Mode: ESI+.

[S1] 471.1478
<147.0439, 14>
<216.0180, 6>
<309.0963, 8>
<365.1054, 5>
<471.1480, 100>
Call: Ion C19H28NaO12+, likely [M+Na]+ of C19H28O12; structure open. This ion alone may not settle the call. tR 2.3 min.
Fragment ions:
  471.1480 precursor
  365.1054 C12H22NaO11+
  147.0439 C9H7O2+

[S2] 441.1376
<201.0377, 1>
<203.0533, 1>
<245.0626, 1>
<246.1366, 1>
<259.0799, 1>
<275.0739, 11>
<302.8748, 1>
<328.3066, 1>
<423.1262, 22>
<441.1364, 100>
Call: Ion formula C18H26NaO11+; adduct and structure open. A better scan would help confirm this. tR 2.4 min.
Fragment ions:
  441.1364 precursor
  423.1262 C18H24NaO10+
  275.0739 C9H16NaO8+
  259.0799 C9H16NaO7+
  245.0626 C8H14NaO7+
  203.0533 C6H12NaO6+

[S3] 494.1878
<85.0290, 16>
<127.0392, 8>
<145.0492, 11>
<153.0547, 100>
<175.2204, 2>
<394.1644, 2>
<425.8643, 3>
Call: Tentatively COC(=O)c1ccc(OC2OC(CO)C(O)C(O)C2OC2OC(CO)C(O)C(O)C2O)cc1 or a related isomer (C20H28O13, [M+NH4]+). tR 2.8 min.
Fragment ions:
  153.0547 C8H9O3+
  145.0492 C6H9O4+
  127.0392 C6H7O3+
  85.0290 C4H5O2+

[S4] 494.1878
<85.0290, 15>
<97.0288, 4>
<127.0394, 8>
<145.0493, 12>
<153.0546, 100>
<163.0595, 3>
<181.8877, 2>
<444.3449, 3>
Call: Tentatively COC(=O)c1ccc(OC2OC(CO)C(O)C(O)C2OC2OC(CO)C(O)C(O)C2O)cc1 or a related isomer (C20H28O13, [M+NH4]+). tR 2.9 min.
Fragment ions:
  153.0546 C8H9O3+
  145.0493 C6H9O4+
  127.0394 C6H7O3+
  97.0288 C5H5O2+
  85.0290 C4H5O2+

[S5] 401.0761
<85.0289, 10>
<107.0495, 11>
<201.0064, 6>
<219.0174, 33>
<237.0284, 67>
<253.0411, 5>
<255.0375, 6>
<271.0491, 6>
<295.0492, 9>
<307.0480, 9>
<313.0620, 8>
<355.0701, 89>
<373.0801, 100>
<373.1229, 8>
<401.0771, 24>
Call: Likely metal adduct ion. A better scan would help confirm this. tR 2.7 min.

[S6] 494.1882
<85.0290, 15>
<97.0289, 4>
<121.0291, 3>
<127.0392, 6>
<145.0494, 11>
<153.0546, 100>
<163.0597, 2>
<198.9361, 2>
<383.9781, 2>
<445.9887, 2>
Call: Tentatively COC(=O)c1ccc(OC2OC(CO)C(O)C(O)C2OC2OC(CO)C(O)C(O)C2O)cc1 or a related isomer (C20H28O13, [M+NH4]+). tR 3.0 min.
Fragment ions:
  153.0546 C8H9O3+
  145.0494 C6H9O4+
  127.0392 C6H7O3+
  97.0289 C5H5O2+
  85.0290 C4H5O2+

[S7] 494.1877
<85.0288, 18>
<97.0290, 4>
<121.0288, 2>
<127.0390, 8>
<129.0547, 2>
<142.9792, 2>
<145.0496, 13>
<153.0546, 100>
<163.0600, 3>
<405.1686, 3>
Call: Tentatively COC(=O)c1ccc(OC2OC(CO)C(O)C(O)C2OC2OC(CO)C(O)C(O)C2O)cc1 or a related isomer (C20H28O13, [M+NH4]+). tR 2.9 min.
Fragment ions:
  153.0546 C8H9O3+
  145.0496 C6H9O4+
  127.0390 C6H7O3+
  85.0288 C4H5O2+

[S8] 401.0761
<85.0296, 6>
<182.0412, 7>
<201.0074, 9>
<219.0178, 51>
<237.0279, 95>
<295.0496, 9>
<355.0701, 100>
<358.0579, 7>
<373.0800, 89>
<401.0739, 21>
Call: Likely metal adduct ion. A better scan would help confirm this. tR 2.7 min.

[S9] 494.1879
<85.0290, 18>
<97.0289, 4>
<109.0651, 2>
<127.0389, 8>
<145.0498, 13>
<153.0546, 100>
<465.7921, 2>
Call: Tentatively COC(=O)c1ccc(OC2OC(CO)C(O)C(O)C2OC2OC(CO)C(O)C(O)C2O)cc1 or a related isomer (C20H28O13, [M+NH4]+). tR 2.9 min.
Fragment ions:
  153.0546 C8H9O3+
  145.0498 C6H9O4+
  127.0389 C6H7O3+
  85.0290 C4H5O2+

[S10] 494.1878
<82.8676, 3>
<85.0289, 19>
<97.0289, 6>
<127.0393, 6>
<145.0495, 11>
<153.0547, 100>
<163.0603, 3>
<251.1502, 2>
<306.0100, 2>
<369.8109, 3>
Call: Tentatively COC(=O)c1ccc(OC2OC(CO)C(O)C(O)C2OC2OC(CO)C(O)C(O)C2O)cc1 or a related isomer (C20H28O13, [M+NH4]+). tR 2.9 min.
Fragment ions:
  153.0547 C8H9O3+
  145.0495 C6H9O4+
  127.0393 C6H7O3+
  97.0289 C5H5O2+
  85.0289 C4H5O2+

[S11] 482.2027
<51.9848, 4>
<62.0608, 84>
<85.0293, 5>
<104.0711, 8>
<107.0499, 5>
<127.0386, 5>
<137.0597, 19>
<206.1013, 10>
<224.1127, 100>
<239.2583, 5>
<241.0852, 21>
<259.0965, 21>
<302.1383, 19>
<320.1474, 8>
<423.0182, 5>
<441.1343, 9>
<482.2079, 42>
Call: Formula candidates: C23H32NO10+ 0.78. If C23H32NO10+: main product ions: 302.1383 C17H20NO4+, 259.0965 C15H15O4+, 241.0852 C15H13O3+, 224.1127 C8H18NO6+, 137.0597 C8H9O2+, 127.0386 C6H7O3+, 107.0499 C7H7O+, 85.0293 C4H5O2+. Mass differences fit C6H12O6 to 302.1383. tR 2.1 min.

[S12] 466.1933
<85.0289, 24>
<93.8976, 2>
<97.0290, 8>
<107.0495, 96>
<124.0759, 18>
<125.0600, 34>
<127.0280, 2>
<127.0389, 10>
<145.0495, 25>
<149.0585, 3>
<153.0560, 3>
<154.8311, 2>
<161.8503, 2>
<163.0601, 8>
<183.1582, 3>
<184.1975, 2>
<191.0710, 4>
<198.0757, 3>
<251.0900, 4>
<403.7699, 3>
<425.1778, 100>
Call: Ion C19H32NO12+, likely [M+NH4]+ of C19H28O12; structure open. tR 2.1 min.
Fragment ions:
  191.0710 C11H11O3+
  163.0601 C6H11O5+
  145.0495 C6H9O4+
  127.0389 C6H7O3+
  125.0600 C7H9O2+
  107.0495 C7H7O+
  97.0290 C5H5O2+
  85.0289 C4H5O2+

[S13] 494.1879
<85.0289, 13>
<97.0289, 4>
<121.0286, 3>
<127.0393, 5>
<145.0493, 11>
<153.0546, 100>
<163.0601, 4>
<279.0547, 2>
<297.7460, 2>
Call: Tentatively COC(=O)c1ccc(OC2OC(CO)C(O)C(O)C2OC2OC(CO)C(O)C(O)C2O)cc1 or a related isomer (C20H28O13, [M+NH4]+). tR 2.7 min.
Fragment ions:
  153.0546 C8H9O3+
  145.0493 C6H9O4+
  127.0393 C6H7O3+
  85.0289 C4H5O2+

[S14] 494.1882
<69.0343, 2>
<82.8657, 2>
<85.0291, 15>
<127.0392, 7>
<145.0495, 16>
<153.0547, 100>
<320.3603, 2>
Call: Tentatively COC(=O)c1ccc(OC2OC(CO)C(O)C(O)C2OC2OC(CO)C(O)C(O)C2O)cc1 or a related isomer (C20H28O13, [M+NH4]+). tR 3.0 min.
Fragment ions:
  153.0547 C8H9O3+
  145.0495 C6H9O4+
  127.0392 C6H7O3+
  85.0291 C4H5O2+

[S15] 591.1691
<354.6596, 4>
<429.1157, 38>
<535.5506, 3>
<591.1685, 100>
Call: Tentatively Mulberroside A, OCC1OC(Oc2cc(O)cc(C=Cc3ccc(OC4OC(CO)C(O)C(O)C4O)cc3O)c2)C(O)C(O)C1O or a related isomer (C26H32O14, [M+Na]+). tR 2.1 min.
Fragment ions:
  591.1685 precursor
  429.1157 C20H22NaO9+
Structure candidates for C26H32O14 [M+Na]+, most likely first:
  Mulberroside A, OCC1OC(Oc2cc(O)cc(C=Cc3ccc(OC4OC(CO)C(O)C(O)C4O)cc3O)c2)C(O)C(O)C1O: 0.52
  something else: 0.48

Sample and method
Organism or sample type: Vanilla planifolia
Acquired on: Orbitrap Fusion
This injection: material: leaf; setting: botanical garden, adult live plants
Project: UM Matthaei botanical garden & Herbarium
Keywords: Plant peptides
MassIVE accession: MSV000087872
